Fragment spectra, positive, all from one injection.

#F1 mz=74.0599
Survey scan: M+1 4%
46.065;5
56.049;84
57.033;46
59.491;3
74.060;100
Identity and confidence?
Ion C3H8NO+, likely [M+H]+ of C3H7NO; structure open. Confidence 0.89. Elutes at 14.8 min. Collision energy 50.
Assigned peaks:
  46.065 C2H8N+ (CO lost)
  56.049 C3H6N+ (H2O lost)
  57.033 C3H5O+ (NH3 lost)
  74.060 C3H8NO+ (precursor)
Candidates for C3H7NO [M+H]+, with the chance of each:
  Aminoacetone, CC(=O)CN (0.39)
  Propanamide, CCC(N)=O (0.09)
  2-aminoprop-2-en-1-ol, C=C(N)CO (0.03)
  something else (0.49)

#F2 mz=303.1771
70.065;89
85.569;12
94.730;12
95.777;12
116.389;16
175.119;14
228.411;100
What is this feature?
Ion formula C11H23N6O4+; adduct and structure open. This scan alone may not settle the call. Much of the strong signal is not assigned to this ion. Elutes at 14.9 min. Collision energy 50.

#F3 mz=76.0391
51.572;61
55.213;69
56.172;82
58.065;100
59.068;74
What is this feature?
Tentative composition C2H6NO2+. Much of the strong signal is not assigned to this ion. Elutes at 14.9 min. Collision energy 50.

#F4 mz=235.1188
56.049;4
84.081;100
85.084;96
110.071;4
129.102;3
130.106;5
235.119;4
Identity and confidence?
Likely Cyclo(his-pro), O=C1C(Cc2cnc[nH]2)N=C(O)C2CCCN12 (C11H14N4O2, [M+H]+). Likely class: Carboxylic acids and derivatives. This scan alone may not settle the call. Confidence 0.82. The spectrum may be mixed. Elutes at 14.9 min. Collision energy 50.
Assigned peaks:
  84.081 C5H10N+
  110.071 C5H8N3+ histidine immonium
  235.119 C11H15N4O2+ (precursor)
Candidates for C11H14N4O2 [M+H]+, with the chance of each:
  Cyclo(his-pro), O=C1C(Cc2cnc[nH]2)N=C(O)C2CCCN12 (0.82)
  something else (0.18)

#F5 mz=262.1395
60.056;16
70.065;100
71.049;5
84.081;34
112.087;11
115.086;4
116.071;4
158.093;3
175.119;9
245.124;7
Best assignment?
Tentatively Alpha-Aspartyl-lysine, NCCCCC(NC(=O)C(N)CC(=O)O)C(=O)O or a related isomer (C10H19N3O5, [M+H]+). Likely class: Carboxylic acids and derivatives. Confidence 0.68. The spectrum may be mixed. Elutes at 14.9 min. Collision energy 50.
Assigned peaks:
  70.065 C4H8N+
  71.049 C4H7O+
  84.081 C5H10N+
  112.087 C5H10N3+

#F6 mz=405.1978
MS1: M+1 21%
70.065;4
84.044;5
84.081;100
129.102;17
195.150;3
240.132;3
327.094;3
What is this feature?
Tentatively Lys-Glu-Glu, NCCCCC(N)C(=O)NC(CCC(=O)O)C(=O)NC(CCC(=O)O)C(=O)O or a related isomer (C16H28N4O8, [M+H]+). Confidence 0.51. Elutes at 14.9 min. Collision energy 50.
Assigned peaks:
  84.044 C4H6NO+
  84.081 C5H10N+
  129.102 C6H13N2O+
Candidates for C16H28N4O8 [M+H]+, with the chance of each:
  Lys-Glu-Glu, NCCCCC(N)C(=O)NC(CCC(=O)O)C(=O)NC(CCC(=O)O)C(=O)O (0.18)
  Glu-Lys-Glu, NCCCCC(NC(=O)C(N)CCC(=O)O)C(=O)NC(CCC(=O)O)C(=O)O (0.06)
  something else (0.76)

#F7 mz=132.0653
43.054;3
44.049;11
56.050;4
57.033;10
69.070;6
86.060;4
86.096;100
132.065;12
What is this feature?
Ion formula C5H10NO3+; adduct and structure open. Much of the strong signal is not assigned to this ion. The spectrum may be mixed. Elutes at 14.9 min. Collision energy 50.

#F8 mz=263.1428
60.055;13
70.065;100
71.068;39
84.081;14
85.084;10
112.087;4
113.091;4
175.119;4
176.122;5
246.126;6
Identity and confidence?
Ion C10H20N3O5+, likely [M+H]+ of C10H19N3O5; structure open. What was isolated is the M+1 isotope of that ion. Confidence 0.75. The spectrum may be mixed. Elutes at 14.9 min. Collision energy 50.

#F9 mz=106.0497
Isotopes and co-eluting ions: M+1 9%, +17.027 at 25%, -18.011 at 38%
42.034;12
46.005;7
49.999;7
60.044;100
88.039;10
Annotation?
Likely SERINE, NC(CO)C(=O)O (C3H7NO3, [M+H]+). Likely class: Carboxylic acids and derivatives. Confidence 0.72. Elutes at 14.9 min. Collision energy 50.
Assigned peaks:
  42.034 C2H4N+ (CH2O2 + H2O lost)
  60.044 C2H6NO+ (CH2O2 lost)
  88.039 C3H6NO2+ (H2O lost)
Candidates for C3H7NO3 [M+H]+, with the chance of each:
  SERINE, NC(CO)C(=O)O (0.72)
  something else (0.28)

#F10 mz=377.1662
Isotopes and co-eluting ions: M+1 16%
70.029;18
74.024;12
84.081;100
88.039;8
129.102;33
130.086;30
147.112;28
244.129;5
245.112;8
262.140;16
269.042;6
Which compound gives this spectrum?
Tentatively Lys-Asp-Asp, NCCCCC(N)C(=O)NC(CC(=O)O)C(=O)NC(CC(=O)O)C(=O)O or a related isomer (C14H24N4O8, [M+H]+). Confidence 0.50. Elutes at 14.9 min. Collision energy 50.
Assigned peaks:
  70.029 C3H4NO+
  74.024 C2H4NO2+
  84.081 C5H10N+
  88.039 C3H6NO2+
  129.102 C6H13N2O+
  130.086 C6H12NO2+
  147.112 C6H15N2O2+
  244.129 C10H18N3O4+
  262.140 C10H20N3O5+

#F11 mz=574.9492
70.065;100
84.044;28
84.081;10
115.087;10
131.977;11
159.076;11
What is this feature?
Fragments with one fitting formula: 159.076 C6H11N2O3+, 115.087 C5H11N2O+, 84.081 C5H10N+, 84.044 C4H6NO+, 70.065 C4H8N+. Often a marker: 84.044 (glutamate or glutamine fragment), 70.065 (proline immonium); isomers are possible. The spectrum may be mixed. Elutes at 14.9 min. Collision energy 50.

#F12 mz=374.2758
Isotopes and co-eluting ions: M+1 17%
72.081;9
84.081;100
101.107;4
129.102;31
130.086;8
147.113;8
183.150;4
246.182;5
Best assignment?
Tentatively lysylvalyllysine, CC(C)C(NC(=O)C(N)CCCCN)C(=O)NC(CCCCN)C(=O)O or a related isomer (C17H35N5O4, [M+H]+). Likely class: Polypeptides. Confidence 0.52. Elutes at 14.9 min. Collision energy 50.
Assigned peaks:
  72.081 C4H10N+
  84.081 C5H10N+
  129.102 C6H13N2O+
  130.086 C6H12NO2+
  147.113 C6H15N2O2+
  183.150 C10H19N2O+
  246.182 C11H24N3O3+
Candidates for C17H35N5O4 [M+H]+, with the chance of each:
  lysylvalyllysine, CC(C)C(NC(=O)C(N)CCCCN)C(=O)NC(CCCCN)C(=O)O (0.38)
  something else (0.62)

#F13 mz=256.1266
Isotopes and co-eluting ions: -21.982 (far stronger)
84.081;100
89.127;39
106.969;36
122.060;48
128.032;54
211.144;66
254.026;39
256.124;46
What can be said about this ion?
[M+Na]+ of C9H19N3O4; probably Seryl-lysine, NCCCCC(NC(=O)C(N)CO)C(=O)O or a near isomer. Likely class: Carboxylic acids and derivatives. This ion alone may not settle the call. Confidence 0.73. Elutes at 14.9 min. Collision energy 50.
Assigned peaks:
  84.081 C5H10N+
  122.060 C7H8NO+
  128.032 C3H7NNaO3+
  256.124 C9H19N3NaO4+ (precursor)

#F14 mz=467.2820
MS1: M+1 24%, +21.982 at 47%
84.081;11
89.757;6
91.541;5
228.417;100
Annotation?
Ion formula C18H39N6O8+; adduct and structure open. This ion alone may not settle the call. Much of the strong signal is not assigned to this ion. Elutes at 14.9 min. Collision energy 50.

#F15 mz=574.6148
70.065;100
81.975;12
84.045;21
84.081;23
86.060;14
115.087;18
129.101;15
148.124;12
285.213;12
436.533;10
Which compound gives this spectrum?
Fragments with one fitting formula: 115.087 C5H11N2O+, 86.060 C4H8NO+, 84.081 C5H10N+, 84.045 C4H6NO+, 70.065 C4H8N+. Often a marker: 84.081 (lysine or pipecolate immonium), 84.045 (glutamate or glutamine fragment), 70.065 (proline immonium); isomers are possible. The spectrum may be mixed. Elutes at 14.9 min. Collision energy 50.

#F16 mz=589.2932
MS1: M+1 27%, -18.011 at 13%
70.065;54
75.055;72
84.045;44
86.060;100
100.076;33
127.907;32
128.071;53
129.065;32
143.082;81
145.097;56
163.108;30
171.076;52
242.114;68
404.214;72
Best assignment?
Tentative composition C23H41N8O10+. Confidence 0.69. Elutes at 14.9 min. Collision energy 50.
Assigned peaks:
  70.065 C4H8N+
  75.055 C2H7N2O+
  84.045 C4H6NO+
  86.060 C4H8NO+
  100.076 C5H10NO+
  128.071 C6H10NO2+
  129.065 C5H9N2O2+
  143.082 C6H11N2O2+
  145.097 C6H13N2O2+
  163.108 C6H15N2O3+
  171.076 C7H11N2O3+
  404.214 C16H30N5O7+

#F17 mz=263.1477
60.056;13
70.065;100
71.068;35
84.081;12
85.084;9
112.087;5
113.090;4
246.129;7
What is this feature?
Fragments with one fitting formula: 84.081 C5H10N+, 70.065 C4H8N+. Often a marker: 70.065 (proline immonium); isomers are possible. The spectrum may be mixed. Elutes at 14.9 min. Collision energy 50.

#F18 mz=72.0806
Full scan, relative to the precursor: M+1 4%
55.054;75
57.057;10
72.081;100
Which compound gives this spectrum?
Ion formula C4H10N+; adduct and structure open. Possibly formed in the source. Confidence 1.00. Elutes at 14.9 min. Collision energy 50.
Assigned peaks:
  55.054 C4H7+ (NH3 lost)
  72.081 C4H10N+ (precursor)

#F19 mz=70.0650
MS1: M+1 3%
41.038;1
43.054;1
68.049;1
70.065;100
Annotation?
Ion formula C4H8N+; adduct and structure open. Possibly formed in the source. Confidence 0.99. Elutes at 14.9 min. Collision energy 50.
Assigned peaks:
  41.038 C3H5+ (CH3N lost)
  43.054 C3H7+ (HCN lost)
  70.065 C4H8N+ (precursor)

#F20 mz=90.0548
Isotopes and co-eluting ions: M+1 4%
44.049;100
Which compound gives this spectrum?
Tentatively Alanine, CC(N)C(=O)O (C3H7NO2, [M+H]+). Likely class: Carboxylic acids and derivatives. Confidence 0.51. Elutes at 14.9 min. Collision energy 50.
Assigned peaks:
  44.049 C2H6N+ (CH2O2 lost)
Candidates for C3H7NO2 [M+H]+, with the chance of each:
  Alanine, CC(N)C(=O)O (0.51)
  Sarcosine, CNCC(=O)O (0.13)
  something else (0.36)

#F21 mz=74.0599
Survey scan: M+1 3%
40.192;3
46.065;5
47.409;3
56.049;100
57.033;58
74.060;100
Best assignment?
Ion C3H8NO+, likely [M+H]+ of C3H7NO; structure open. Confidence 0.89. Elutes at 14.9 min. Collision energy 50.
Assigned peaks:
  46.065 C2H8N+ (CO lost)
  56.049 C3H6N+ (H2O lost)
  57.033 C3H5O+ (NH3 lost)
  74.060 C3H8NO+ (precursor)
Candidates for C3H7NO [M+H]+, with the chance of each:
  Aminoacetone, CC(=O)CN (0.39)
  Propanamide, CCC(N)=O (0.09)
  2-aminoprop-2-en-1-ol, C=C(N)CO (0.03)
  something else (0.49)

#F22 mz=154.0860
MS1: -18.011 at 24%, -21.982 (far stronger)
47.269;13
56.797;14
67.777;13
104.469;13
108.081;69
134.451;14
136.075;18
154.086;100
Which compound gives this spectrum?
Ion formula C8H12NO2+; adduct and structure open. Confidence 1.00. Elutes at 15.0 min. Collision energy 50.
Assigned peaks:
  108.081 C7H10N+ (CH2O2 lost)
  136.075 C8H10NO+ (H2O lost)
  154.086 C8H12NO2+ (precursor)

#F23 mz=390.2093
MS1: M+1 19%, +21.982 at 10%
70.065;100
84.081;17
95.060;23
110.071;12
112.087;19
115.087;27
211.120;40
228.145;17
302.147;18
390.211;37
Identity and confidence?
Ion C14H28N7O6+, likely [M+H]+ of C14H27N7O6; structure open. Confidence 0.77. Elutes at 15.0 min. Collision energy 50.
Assigned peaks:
  70.065 C4H8N+
  84.081 C5H10N+
  95.060 C5H7N2+
  110.071 C5H8N3+
  112.087 C5H10N3+
  115.087 C5H11N2O+
  228.145 C9H18N5O2+
  390.211 C14H28N7O6+ (precursor)

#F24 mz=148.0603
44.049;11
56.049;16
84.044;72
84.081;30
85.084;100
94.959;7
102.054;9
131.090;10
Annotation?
Ion formula C5H10NO4+; adduct and structure open. Possibly formed in the source. The spectrum may be mixed. Elutes at 15.0 min. Collision energy 50.

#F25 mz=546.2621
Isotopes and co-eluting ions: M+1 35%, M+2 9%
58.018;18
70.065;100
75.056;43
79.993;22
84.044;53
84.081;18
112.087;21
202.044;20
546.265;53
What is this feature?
Tentative composition C20H36N9O9+. Confidence 0.90. Elutes at 15.0 min. Collision energy 50.
Assigned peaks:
  70.065 C4H8N+
  75.056 C2H7N2O+
  84.044 C4H6NO+
  84.081 C5H10N+
  112.087 C5H10N3+
  546.265 C20H36N9O9+ (precursor)

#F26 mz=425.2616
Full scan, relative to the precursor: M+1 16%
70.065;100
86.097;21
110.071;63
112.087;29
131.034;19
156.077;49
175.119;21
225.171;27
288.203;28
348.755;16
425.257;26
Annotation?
Tentatively CCC(C)C(NC(=O)C(N)CCCN=C(N)N)C(=O)NC(Cc1cnc[nH]1)C(=O)O or a related isomer (C18H32N8O4, [M+H]+). Likely class: Polypeptides. Confidence 0.52. Elutes at 15.0 min. Collision energy 50.
Assigned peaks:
  70.065 C4H8N+
  86.097 C5H12N+
  110.071 C5H8N3+
  112.087 C5H10N3+
  131.034 C5H7O4+
  156.077 C6H10N3O2+
  175.119 C6H15N4O2+
  225.171 C11H21N4O+
  288.203 C12H26N5O3+
  425.257 C18H33N8O4+ (precursor)

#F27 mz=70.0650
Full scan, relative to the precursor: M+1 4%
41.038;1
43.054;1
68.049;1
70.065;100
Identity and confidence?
Ion formula C4H8N+; adduct and structure open. Confidence 0.99. Elutes at 15.0 min. Collision energy 50.
Assigned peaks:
  41.038 C3H5+ (CH3N lost)
  43.054 C3H7+ (HCN lost)
  70.065 C4H8N+ (precursor)

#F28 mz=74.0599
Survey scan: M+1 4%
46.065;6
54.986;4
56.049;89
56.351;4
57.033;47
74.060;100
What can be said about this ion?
Ion C3H8NO+, likely [M+H]+ of C3H7NO; structure open. Confidence 0.89. Elutes at 15.0 min. Collision energy 50.
Assigned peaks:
  46.065 C2H8N+ (CO lost)
  56.049 C3H6N+ (H2O lost)
  57.033 C3H5O+ (NH3 lost)
  74.060 C3H8NO+ (precursor)
Candidates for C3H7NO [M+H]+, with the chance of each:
  Aminoacetone, CC(=O)CN (0.39)
  Propanamide, CCC(N)=O (0.09)
  2-aminoprop-2-en-1-ol, C=C(N)CO (0.03)
  something else (0.49)

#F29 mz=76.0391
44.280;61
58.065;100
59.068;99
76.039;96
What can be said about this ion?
Tentative composition C2H6NO2+. Much of the strong signal is not assigned to this ion. Elutes at 15.0 min. Collision energy 50.

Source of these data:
Sample origin: Escherichia coli
Acquired on: Thermo Orbitrap Exploris 240
Material: culture supernatant
Strain: clinical isolate
Dose: 4x MIC
Time: 2 h
Dataset: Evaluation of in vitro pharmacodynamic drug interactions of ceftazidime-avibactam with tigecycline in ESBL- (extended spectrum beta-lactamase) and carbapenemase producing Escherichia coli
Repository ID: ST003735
